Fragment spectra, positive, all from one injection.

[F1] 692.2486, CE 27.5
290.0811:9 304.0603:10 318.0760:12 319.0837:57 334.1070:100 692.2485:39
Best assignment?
Tentative formulas, best first: C40H38NO10+ (100% of fragment height). If right, neutral C40H37NO10, [M+H]+. Under C40H38NO10+: fragments: 334.1070 C20H16NO4+, 318.0760 C19H12NO4+, 304.0603 C18H10NO4+, 290.0811 C18H12NO3+.

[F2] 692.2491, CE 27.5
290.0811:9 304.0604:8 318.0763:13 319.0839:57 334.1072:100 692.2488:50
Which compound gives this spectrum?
Tentative formulas, best first: C40H38NO10+ (97% of fragment height). If right, neutral C40H37NO10, [M+H]+. Under C40H38NO10+: peaks explained: 334.1072 C20H16NO4+, 318.0763 C19H12NO4+, 304.0604 C18H10NO4+, 290.0811 C18H12NO3+.

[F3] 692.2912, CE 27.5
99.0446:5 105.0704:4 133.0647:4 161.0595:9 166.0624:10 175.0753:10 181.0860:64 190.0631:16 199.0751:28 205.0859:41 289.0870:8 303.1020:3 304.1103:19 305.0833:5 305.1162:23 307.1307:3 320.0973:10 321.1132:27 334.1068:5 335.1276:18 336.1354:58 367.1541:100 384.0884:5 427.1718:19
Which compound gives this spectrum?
Tentative formulas, best first: C34H46NO14+ (93% of fragment height). Under C34H46NO14+: fragments: 367.1541 C22H23O5+, 335.1276 C21H19O4+, 334.1068 C20H16NO4+, 321.1132 C20H17O4+, 320.0973 C12H18NO9+, 305.1162 C20H17O3+, 289.0870 C19H13O3+, 205.0859 C12H13O3+, 199.0751 C13H11O2+, 181.0860 C10H13O3+, 175.0753 C11H11O2+, 161.0595 C10H9O2+, 99.0446 C5H7O2+.

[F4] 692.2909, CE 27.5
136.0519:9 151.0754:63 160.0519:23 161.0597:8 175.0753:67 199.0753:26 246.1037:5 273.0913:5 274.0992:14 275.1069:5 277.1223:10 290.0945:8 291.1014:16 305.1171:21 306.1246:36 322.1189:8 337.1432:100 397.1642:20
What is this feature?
Ion formula probably C34H46NO14+.
Fragment ions: 397.1642: C23H25O6+; 337.1432: C21H21O4+; 306.1246: C20H18O3+•; 305.1171: C20H17O3+; 291.1014: C19H15O3+; 277.1223: C19H17O2+; 275.1069: C19H15O2+; 274.0992: C19H14O2+•; 273.0913: C19H13O2+; 199.0753: C13H11O2+; 175.0753: C11H11O2+; 161.0597: C10H9O2+; 160.0519: C10H8O2+•; 151.0754: C9H11O2+

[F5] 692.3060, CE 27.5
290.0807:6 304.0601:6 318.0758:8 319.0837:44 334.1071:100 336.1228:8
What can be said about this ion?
Tentative formulas, best first: C38H46NO11+ (100% of fragment height).

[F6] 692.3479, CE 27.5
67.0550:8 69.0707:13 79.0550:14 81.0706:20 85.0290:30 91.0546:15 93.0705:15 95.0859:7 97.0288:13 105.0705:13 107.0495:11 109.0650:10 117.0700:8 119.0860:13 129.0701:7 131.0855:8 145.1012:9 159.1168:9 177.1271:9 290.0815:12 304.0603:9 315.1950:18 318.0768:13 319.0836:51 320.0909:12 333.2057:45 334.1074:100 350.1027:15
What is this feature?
Tentative formulas, best first: C32H54NO15+ (92% of fragment height). If right, neutral C32H50O15, [M+NH4]+. Under C32H54NO15+: fragment formulas: 350.1027 C20H16NO5+, 334.1074 C20H16NO4+, 333.2057 C20H29O4+, 320.0909 C19H14NO4+, 318.0768 C19H12NO4+, 315.1950 C20H27O3+, 304.0603 C18H10NO4+, 290.0815 C18H12NO3+, 177.1271 C12H17O+, 159.1168 C12H15+, 145.1012 C11H13+, 131.0855 C10H11+, 129.0701 C10H9+, 119.0860 C9H11+, 117.0700 C9H9+, 109.0650 C7H9O+, 107.0495 C7H7O+, 105.0705 C8H9+, 97.0288 C5H5O2+, 95.0859 C7H11+, 93.0705 C7H9+, 91.0546 C7H7+, 85.0290 C4H5O2+, 81.0706 C6H9+, 79.0550 C6H7+, 69.0707 C5H9+, 67.0550 C5H7+.

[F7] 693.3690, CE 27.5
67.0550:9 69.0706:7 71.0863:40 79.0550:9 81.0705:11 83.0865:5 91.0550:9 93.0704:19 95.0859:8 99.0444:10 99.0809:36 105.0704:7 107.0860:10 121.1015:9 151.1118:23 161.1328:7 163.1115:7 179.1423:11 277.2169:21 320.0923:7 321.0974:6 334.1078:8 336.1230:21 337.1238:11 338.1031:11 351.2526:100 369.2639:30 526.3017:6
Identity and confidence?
Ion formula probably C33H57O15+.
Fragment ions: 369.2639: C21H37O5+; 351.2526: C21H35O4+; 337.1238: C24H17O2+; 321.0974: C16H17O7+; 277.2169: C18H29O2+; 179.1423: C12H19O+; 163.1115: C11H15O+; 161.1328: C12H17+; 151.1118: C10H15O+; 121.1015: C9H13+; 107.0860: C8H11+; 105.0704: C8H9+; 99.0809: C6H11O+; 99.0444: C5H7O2+; 95.0859: C7H11+; 93.0704: C7H9+; 91.0550: C7H7+; 83.0865: C6H11+; 81.0705: C6H9+; 79.0550: C6H7+; 71.0863: C5H11+; 69.0706: C5H9+; 67.0550: C5H7+

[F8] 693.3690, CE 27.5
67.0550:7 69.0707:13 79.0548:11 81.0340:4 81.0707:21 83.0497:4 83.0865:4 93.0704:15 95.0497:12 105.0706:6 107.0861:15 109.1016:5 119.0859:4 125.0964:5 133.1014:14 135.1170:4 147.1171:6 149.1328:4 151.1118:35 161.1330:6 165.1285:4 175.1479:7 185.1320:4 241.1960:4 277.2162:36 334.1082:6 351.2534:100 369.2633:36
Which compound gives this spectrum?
Ion formula probably C33H57O15+.
Fragment ions: 369.2633: C21H37O5+; 351.2534: C21H35O4+; 277.2162: C18H29O2+; 241.1960: C18H25+; 175.1479: C13H19+; 165.1285: C11H17O+; 161.1330: C12H17+; 151.1118: C10H15O+; 149.1328: C11H17+; 147.1171: C11H15+; 135.1170: C10H15+; 133.1014: C10H13+; 125.0964: C8H13O+; 119.0859: C9H11+; 109.1016: C8H13+; 107.0861: C8H11+; 105.0706: C8H9+; 95.0497: C6H7O+; 93.0704: C7H9+; 83.0865: C6H11+; 81.0707: C6H9+; 81.0340: C5H5O+; 79.0548: C6H7+; 69.0707: C5H9+; 67.0550: C5H7+

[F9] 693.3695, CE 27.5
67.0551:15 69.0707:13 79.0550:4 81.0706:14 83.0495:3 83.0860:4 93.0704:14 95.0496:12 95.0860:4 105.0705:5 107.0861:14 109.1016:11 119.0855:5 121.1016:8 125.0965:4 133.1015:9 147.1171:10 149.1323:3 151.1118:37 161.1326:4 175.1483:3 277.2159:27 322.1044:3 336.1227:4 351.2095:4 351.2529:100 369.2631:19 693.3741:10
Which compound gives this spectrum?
Ion formula probably C33H57O15+.
Fragment ions: 693.3741: C33H57O15+ precursor; 369.2631: C21H37O5+; 351.2529: C21H35O4+; 351.2095: C27H27+; 277.2159: C18H29O2+; 161.1326: C12H17+; 151.1118: C10H15O+; 147.1171: C11H15+; 133.1015: C10H13+; 121.1016: C9H13+; 119.0855: C9H11+; 109.1016: C8H13+; 107.0861: C8H11+; 105.0705: C8H9+; 95.0860: C7H11+; 95.0496: C6H7O+; 93.0704: C7H9+; 81.0706: C6H9+; 69.0707: C5H9+; 67.0551: C5H7+

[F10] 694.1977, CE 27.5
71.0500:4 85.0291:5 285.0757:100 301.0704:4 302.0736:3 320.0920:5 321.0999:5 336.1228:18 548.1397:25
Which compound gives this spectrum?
Ion C31H36NO17+, likely [M+H]+ of C31H35NO17; structure open.
Fragment ions: 548.1397: C25H26NO13+; 336.1228: C20H18NO4+; 320.0920: C19H14NO4+; 285.0757: C16H13O5+; 85.0291: C4H5O2+

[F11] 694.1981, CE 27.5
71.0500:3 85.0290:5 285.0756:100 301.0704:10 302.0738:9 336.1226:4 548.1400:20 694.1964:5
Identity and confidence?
Ion C31H36NO17+, likely [M+H]+ of C31H35NO17; structure open.
Fragment ions: 694.1964: C31H36NO17+ precursor; 548.1400: C25H26NO13+; 336.1226: C20H18NO4+; 301.0704: C16H13O6+; 285.0756: C16H13O5+; 85.0290: C4H5O2+

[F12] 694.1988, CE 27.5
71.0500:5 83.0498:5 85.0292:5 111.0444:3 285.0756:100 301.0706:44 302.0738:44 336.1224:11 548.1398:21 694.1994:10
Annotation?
Ion C31H36NO17+, likely [M+H]+ of C31H35NO17; structure open.
Fragment ions: 694.1994: C31H36NO17+ precursor; 548.1398: C25H26NO13+; 336.1224: C20H18NO4+; 301.0706: C16H13O6+; 285.0756: C16H13O5+; 85.0292: C4H5O2+; 83.0498: C5H7O+; 71.0500: C4H7O+

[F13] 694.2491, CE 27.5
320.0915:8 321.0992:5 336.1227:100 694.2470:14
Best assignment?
Tentative formulas, best first: C36H40NO13+ (100% of fragment height). Under C36H40NO13+: fragment formulas: 336.1227 C20H18NO4+, 320.0915 C19H14NO4+.

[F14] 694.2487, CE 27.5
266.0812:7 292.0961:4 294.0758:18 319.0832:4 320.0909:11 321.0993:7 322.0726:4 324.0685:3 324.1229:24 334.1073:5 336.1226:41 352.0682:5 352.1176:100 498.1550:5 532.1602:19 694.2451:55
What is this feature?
Tentative formulas, best first: C36H40NO13+ (96% of fragment height).

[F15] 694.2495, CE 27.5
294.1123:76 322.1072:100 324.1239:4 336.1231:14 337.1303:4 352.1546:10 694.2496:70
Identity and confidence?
Tentative formulas, best first: C36H40NO13+ (100% of fragment height). Under C36H40NO13+: fragments: 352.1546 C21H22NO4+, 336.1231 C20H18NO4+, 322.1072 C19H16NO4+, 294.1123 C18H16NO3+.

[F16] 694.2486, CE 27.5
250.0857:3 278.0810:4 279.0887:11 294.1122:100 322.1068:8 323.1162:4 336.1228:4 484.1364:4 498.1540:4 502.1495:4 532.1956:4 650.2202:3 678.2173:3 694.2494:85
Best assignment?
Tentative formulas, best first: C36H40NO13+ (96% of fragment height).

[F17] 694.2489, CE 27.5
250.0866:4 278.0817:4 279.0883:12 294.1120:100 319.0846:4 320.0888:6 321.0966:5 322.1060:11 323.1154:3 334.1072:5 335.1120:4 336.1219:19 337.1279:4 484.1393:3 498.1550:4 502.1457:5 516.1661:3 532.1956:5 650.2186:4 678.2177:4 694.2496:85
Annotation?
Tentative formulas, best first: C36H40NO13+ (96% of fragment height). Under C36H40NO13+: peaks explained: 532.1956 C30H30NO8+, 498.1550 C29H24NO7+, 336.1219 C20H18NO4+, 334.1072 C20H16NO4+, 321.0966 C16H17O7+, 294.1120 C18H16NO3+, 278.0817 C17H12NO3+.

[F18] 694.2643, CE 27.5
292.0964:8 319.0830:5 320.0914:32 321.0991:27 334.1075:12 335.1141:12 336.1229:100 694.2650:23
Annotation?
Tentative formulas, best first: C40H40NO10+ (97% of fragment height). If right, neutral C40H39NO10, [M+H]+. Under C40H40NO10+: main product ions: 336.1229 C20H18NO4+, 335.1141 C17H19O7+, 334.1075 C20H16NO4+, 320.0914 C19H14NO4+, 292.0964 C18H14NO3+.

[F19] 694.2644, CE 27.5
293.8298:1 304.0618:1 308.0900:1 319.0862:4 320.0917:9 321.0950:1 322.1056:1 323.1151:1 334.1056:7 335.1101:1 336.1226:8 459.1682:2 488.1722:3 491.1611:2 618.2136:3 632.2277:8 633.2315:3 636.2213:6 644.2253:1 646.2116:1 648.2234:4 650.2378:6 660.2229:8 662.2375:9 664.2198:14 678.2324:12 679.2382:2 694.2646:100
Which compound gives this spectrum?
Mass differences fit CH4O to 662.2375, C2H6O to 648.2234.

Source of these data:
Species named by the depositors: Coptis chinensis
MS platform: Q Exactive
Study: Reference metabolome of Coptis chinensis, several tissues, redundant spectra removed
